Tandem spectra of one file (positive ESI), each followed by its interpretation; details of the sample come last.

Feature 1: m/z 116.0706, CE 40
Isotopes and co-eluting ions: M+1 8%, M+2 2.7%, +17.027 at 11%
70.065 100 C4H8N+
116.071 32 C5H10NO2+ precursor
-> Ion C5H10NO2+, likely [M+H]+ of C5H9NO2; structure open. RT 21.9 min.
Chance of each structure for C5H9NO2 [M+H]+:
Proline, O=C(O)C1CCCN1 0.36
not listed 0.64

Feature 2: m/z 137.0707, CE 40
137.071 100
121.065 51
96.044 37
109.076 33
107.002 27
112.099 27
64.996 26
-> The ion is C7H9N2O+. A better scan would help confirm this. The spectrum may be mixed. RT 25.2 min.

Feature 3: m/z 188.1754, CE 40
72.081 100 C4H10N+
100.076 87 C5H10NO+
58.066 47 C3H8N+
76.076 47 C3H10NO+
86.096 36 C5H12N+
71.085 30 C5H11+
57.070 29 C4H9+
171.149 26 C9H19N2O+
146.081 24
142.122 24 C8H16NO+
161.899 13
86.060 11 C4H8NO+
188.176 11 C9H22N3O+ precursor
69.070 10 C5H9+
102.056 10
173.083 10
79.054 9 C6H7+
-> [M+H]+ of C9H21N3O; probably N1-Acetylspermidine, CC(=O)NCCCNCCCCN or a near isomer. The spectrum may be mixed. RT 22.3 min.
Chance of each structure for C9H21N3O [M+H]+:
N1-Acetylspermidine, CC(=O)NCCCNCCCCN 0.47
N8-Acetylspermidine, CC(=O)NCCCCNCCCN 0.03
not listed 0.50

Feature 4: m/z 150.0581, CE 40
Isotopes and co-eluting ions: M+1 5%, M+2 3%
56.050 100 C3H6N+
104.053 82 C4H10NS+
132.102 66
133.032 39 C5H9O2S+
61.011 37 C2H5S+
88.075 23 C4H10NO+
102.055 21 C4H8NO2+
127.018 13
70.065 13 C4H8N+
74.060 12 C3H8NO+
78.034 12 C5H4N+
-> [M+H]+ of C5H11NO2S; best candidate, uncertain: Methionine, CSCCC(N)C(=O)O. RT 25.3 min.
Chance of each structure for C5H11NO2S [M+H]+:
Methionine, CSCCC(N)C(=O)O 0.53
not listed 0.47

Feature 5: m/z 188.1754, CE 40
72.081 100 C4H10N+
76.076 65 C3H10NO+
100.076 64 C5H10NO+
58.065 63 C3H8N+
86.096 50 C5H12N+
57.070 42 C4H9+
71.086 39 C5H11+
171.149 27 C9H19N2O+
114.091 22 C6H12NO+
146.081 16
160.095 12
-> [M+H]+ of C9H21N3O; probably N1-Acetylspermidine, CC(=O)NCCCNCCCCN or a near isomer. Class: Carboximidic acids and derivatives. The spectrum may be mixed. RT 23.3 min.
Chance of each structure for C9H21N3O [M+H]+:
N1-Acetylspermidine, CC(=O)NCCCNCCCCN 0.48
N8-Acetylspermidine, CC(=O)NCCCCNCCCN 0.03
not listed 0.49

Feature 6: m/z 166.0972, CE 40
124.087 100 C6H10N3+
166.097 91 C8H12N3O+ precursor
120.081 62
125.071 22 C6H9N2O+
123.079 16 C6H9N3+•
149.071 5 C8H9N2O+
139.123 5
107.060 4
-> Ion C8H12N3O+, likely [M+H]+ of C8H11N3O; structure open. The spectrum may be mixed. RT 25.4 min.

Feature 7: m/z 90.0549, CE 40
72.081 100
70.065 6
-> The ion is C3H8NO2+. Much of the strong signal is not assigned to this ion. The spectrum may be mixed. RT 23.1 min.

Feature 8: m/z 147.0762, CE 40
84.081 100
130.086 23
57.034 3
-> The ion is C5H11N2O3+. The spectrum may be mixed. RT 25.1 min.

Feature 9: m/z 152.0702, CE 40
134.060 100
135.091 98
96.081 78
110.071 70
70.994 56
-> Tentative composition C8H10NO2+. The spectrum may be mixed. RT 25.8 min.

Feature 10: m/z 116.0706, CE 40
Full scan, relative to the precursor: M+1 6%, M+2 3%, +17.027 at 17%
70.065 100 C4H8N+
116.071 28 C5H10NO2+ precursor
-> Ion C5H10NO2+, likely [M+H]+ of C5H9NO2; structure open. Class: Carboxylic acids and derivatives. RT 19.6 min.
Chance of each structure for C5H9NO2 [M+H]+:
Proline, O=C(O)C1CCCN1 0.36
not listed 0.64

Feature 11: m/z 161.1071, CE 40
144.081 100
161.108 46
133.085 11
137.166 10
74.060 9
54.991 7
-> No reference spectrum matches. Formula: undetermined. Losses from the precursor: NH3 to 144.081. Fragments with one fitting formula: 144.081 C10H10N+. The spectrum may be mixed. RT 24.7 min.

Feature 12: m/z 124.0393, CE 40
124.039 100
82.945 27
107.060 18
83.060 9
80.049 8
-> The ion is C6H6NO2+. The spectrum may be mixed. RT 12.4 min.

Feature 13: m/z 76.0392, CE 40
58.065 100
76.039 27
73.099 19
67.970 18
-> Tentative composition C2H6NO2+. Much of the strong signal is not assigned to this ion. The spectrum may be mixed. RT 12.8 min.

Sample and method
Organism or sample type: Mus musculus
MS platform: Thermo Q Exactive Orbitrap
Extract: 80% methanol
Material: T cells
Sample: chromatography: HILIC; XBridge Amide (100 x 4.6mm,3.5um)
